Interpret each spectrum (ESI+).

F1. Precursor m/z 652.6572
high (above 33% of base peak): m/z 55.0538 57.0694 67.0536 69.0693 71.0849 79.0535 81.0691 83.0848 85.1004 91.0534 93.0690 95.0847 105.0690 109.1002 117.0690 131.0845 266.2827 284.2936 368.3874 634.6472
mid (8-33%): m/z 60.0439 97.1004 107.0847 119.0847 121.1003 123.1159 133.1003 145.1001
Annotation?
Tentatively the lipid Cer 42:0;O2 (C42H85NO3, [M+H]+). Retention time: 938 s.
Assigned peaks: 55.0538 = C4H7+; 57.0694 = C4H9+; 60.0439 = C2H6NO+; 67.0536 = C5H7+; 69.0693 = C5H9+; 71.0849 = C5H11+; 79.0535 = C6H7+; 81.0691 = C6H9+; 83.0848 = C6H11+; 85.1004 = C6H13+; 91.0534 = C7H7+; 93.0690 = C7H9+; 95.0847 = C7H11+; 97.1004 = C7H13+; 105.0690 = C8H9+; 107.0847 = C8H11+; 109.1002 = C8H13+; 117.0690 = C9H9+; 119.0847 = C9H11+; 121.1003 = C9H13+; 123.1159 = C9H15+; 131.0845 = C10H11+; 133.1003 = C10H13+; 145.1001 = C11H13+; 266.2827 = C18H36N+; 284.2936 = C18H38NO+

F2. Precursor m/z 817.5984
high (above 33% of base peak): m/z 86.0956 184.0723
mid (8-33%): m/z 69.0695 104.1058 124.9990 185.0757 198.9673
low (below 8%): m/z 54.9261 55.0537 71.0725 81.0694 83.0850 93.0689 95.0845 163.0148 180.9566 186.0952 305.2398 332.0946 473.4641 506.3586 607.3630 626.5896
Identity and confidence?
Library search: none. No formula scored well. By mass alone: 104.1058 C5H14NO+, 95.0845 C7H11+, 86.0956 C5H12N+, 83.0850 C6H11+, 81.0694 C6H9+, 69.0695 C5H9+, 55.0537 C4H7+. Retention time: 926 s.

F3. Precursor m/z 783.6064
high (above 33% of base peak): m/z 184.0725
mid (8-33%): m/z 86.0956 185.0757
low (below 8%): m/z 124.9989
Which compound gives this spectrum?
Ion formula probably C45H85NO7P+. The selected precursor is its M+1 isotope peak. Retention time: 929 s.

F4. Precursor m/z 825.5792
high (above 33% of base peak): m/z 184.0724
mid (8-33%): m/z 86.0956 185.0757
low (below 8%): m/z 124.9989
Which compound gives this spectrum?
Likely the lipid PC 38:5;O (C46H82NO9P, [M+H]+). The selected precursor is its M+1 isotope peak. Retention time: 893 s.

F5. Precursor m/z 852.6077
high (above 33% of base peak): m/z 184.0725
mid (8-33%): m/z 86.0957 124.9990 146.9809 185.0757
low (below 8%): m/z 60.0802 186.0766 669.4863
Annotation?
Likely the lipid PC 40:5;O (C48H86NO9P, [M+H]+). Retention time: 1003 s.
Assigned peaks: 86.0957 = C5H12N+; 124.9990 = C2H6O4P+; 184.0725 = C5H15NO4P+

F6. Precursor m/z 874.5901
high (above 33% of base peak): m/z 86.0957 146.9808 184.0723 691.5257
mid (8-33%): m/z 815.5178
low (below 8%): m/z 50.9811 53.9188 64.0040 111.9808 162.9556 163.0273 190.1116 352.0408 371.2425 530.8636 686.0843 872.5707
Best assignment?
Ion formula probably C48H86NNaO9P+. This ion alone may not settle the call. Retention time: 945 s.
Assigned peaks: 86.0957 = C5H12N+; 146.9808 = C2H5NaO4P+; 691.5257 = C45H71O5+

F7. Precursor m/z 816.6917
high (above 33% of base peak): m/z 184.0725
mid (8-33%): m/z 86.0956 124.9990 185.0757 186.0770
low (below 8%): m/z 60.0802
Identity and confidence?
Ion formula probably C46H95N3O6P+. This ion alone may not settle the call. Retention time: 961 s.
Assigned peaks: 86.0956 = C5H12N+; 124.9990 = C2H6O4P+; 184.0725 = C5H15NO4P+

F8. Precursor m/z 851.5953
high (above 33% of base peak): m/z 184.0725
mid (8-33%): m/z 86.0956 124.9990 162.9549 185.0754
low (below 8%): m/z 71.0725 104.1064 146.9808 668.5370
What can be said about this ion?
Ion formula probably C46H86NNaO9P+. The selected precursor is its M+1 isotope peak. Retention time: 944 s.

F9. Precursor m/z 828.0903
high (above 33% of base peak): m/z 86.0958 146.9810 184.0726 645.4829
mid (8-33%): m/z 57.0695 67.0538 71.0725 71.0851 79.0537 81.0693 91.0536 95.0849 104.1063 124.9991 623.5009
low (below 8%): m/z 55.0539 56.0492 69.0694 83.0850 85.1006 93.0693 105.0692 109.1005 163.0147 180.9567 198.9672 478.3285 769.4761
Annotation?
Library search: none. No formula scored well. By mass alone: 109.1005 C8H13+, 105.0692 C8H9+, 104.1063 C5H14NO+, 95.0849 C7H11+, 93.0693 C7H9+, 91.0536 C7H7+, 86.0958 C5H12N+, 85.1006 C6H13+, 83.0850 C6H11+, 81.0693 C6H9+, 79.0537 C6H7+, 71.0851 C5H11+, 69.0694 C5H9+, 67.0538 C5H7+, 57.0695 C4H9+, 56.0492 C3H6N+, 55.0539 C4H7+. Retention time: 1045 s.

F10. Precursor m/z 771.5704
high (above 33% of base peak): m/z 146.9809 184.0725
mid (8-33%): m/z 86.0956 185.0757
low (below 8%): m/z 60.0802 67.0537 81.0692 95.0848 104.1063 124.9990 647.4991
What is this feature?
Ion formula probably C43H81NO8P+. Retention time: 1049 s.

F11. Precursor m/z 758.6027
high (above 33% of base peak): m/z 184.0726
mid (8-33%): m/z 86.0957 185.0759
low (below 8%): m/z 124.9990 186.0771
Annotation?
Ion formula C43H85NO7P+; adduct and structure open. Likely class: Glycerophospholipids. A better scan would help confirm this. Retention time: 997 s.
Assigned peaks: 86.0957 = C5H12N+; 124.9990 = C2H6O4P+; 184.0726 = C5H15NO4P+

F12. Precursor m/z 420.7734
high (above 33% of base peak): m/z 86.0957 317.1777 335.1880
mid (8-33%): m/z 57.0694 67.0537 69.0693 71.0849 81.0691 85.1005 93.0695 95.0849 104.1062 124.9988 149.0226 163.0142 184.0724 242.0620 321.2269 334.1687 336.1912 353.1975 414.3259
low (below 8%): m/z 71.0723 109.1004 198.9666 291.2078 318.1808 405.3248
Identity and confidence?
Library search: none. No formula scored well. By mass alone: 109.1004 C8H13+, 104.1062 C5H14NO+, 95.0849 C7H11+, 93.0695 C7H9+, 86.0957 C5H12N+, 85.1005 C6H13+, 81.0691 C6H9+, 71.0849 C5H11+, 69.0693 C5H9+, 67.0537 C5H7+, 57.0694 C4H9+. Often a marker: 104.1062 (choline); isomers are possible. Retention time: 927 s.

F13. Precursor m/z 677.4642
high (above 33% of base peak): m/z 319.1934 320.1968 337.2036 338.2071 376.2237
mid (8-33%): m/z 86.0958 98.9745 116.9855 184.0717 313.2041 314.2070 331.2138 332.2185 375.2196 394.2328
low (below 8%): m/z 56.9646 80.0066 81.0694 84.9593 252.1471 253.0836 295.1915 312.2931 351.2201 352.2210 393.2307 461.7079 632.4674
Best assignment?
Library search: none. No formula scored well. By mass alone: 86.0958 C5H12N+, 81.0694 C6H9+. Retention time: 1043 s.

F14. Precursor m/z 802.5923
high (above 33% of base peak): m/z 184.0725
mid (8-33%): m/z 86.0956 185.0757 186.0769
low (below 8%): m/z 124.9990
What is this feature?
Likely the lipid PC 36:2;O (C44H84NO9P, [M+H]+). A better scan would help confirm this. Retention time: 926 s.
Assigned peaks: 86.0956 = C5H12N+; 124.9990 = C2H6O4P+; 184.0725 = C5H15NO4P+

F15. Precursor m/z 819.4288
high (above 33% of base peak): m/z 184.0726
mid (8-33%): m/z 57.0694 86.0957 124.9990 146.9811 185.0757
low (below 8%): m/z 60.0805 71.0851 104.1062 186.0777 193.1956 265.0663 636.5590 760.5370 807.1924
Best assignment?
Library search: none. No formula scored well. By mass alone: 86.0957 C5H12N+, 57.0694 C4H9+. Retention time: 970 s.

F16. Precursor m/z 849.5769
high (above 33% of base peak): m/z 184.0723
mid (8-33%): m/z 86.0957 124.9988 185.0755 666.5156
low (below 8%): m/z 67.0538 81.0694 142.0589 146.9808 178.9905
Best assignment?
Ion formula probably C48H83NO9P+. The selected precursor is its M+1 isotope peak. Retention time: 968 s.

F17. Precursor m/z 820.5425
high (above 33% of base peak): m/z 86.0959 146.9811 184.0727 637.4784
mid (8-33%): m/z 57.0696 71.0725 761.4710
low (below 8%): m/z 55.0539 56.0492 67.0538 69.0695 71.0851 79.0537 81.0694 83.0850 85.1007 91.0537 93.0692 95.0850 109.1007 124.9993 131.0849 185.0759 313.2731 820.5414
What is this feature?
Ion C44H80NNaO9P+, likely [M+Na]+ of C44H80NO9P; structure open. Retention time: 885 s.
Assigned peaks: 56.0492 = C3H6N+; 57.0696 = C4H9+; 67.0538 = C5H7+; 69.0695 = C5H9+; 71.0851 = C5H11+; 81.0694 = C6H9+; 86.0959 = C5H12N+; 91.0537 = C7H7+; 95.0850 = C7H11+; 146.9811 = C2H5NaO4P+; 637.4784 = C41H65O5+; 820.5414 = C44H80NNaO9P+ (precursor)

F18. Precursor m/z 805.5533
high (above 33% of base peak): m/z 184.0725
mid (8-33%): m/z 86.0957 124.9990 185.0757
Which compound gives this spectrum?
[M+H]+ of PC 38:7, C46H78NO8P. The selected precursor is its M+1 isotope peak. Retention time: 896 s.

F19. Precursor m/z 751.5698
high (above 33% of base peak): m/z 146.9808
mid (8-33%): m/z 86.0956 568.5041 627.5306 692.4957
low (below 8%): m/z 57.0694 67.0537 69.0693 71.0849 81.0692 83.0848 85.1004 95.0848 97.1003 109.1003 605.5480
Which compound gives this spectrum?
Likely the lipid SM 36:2;O2 (C41H81N2O6P, [M+Na]+). Retention time: 1028 s.
Assigned peaks: 57.0694 = C4H9+; 67.0537 = C5H7+; 69.0693 = C5H9+; 71.0849 = C5H11+; 81.0692 = C6H9+; 83.0848 = C6H11+; 86.0956 = C5H12N+; 95.0848 = C7H11+; 146.9808 = C2H5NaO4P+; 692.4957 = C38H72NNaO6P+ loss of C3H9N

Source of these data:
Source: Homo sapiens
Acquired on: Orbitrap Fusion Lumos
Material: plasma (NIST RM 8231 suite)
Group: suite 3 material B
Method: C18 HSS T3, positive mode
Extract: cold ethanol protein precipitation
Study: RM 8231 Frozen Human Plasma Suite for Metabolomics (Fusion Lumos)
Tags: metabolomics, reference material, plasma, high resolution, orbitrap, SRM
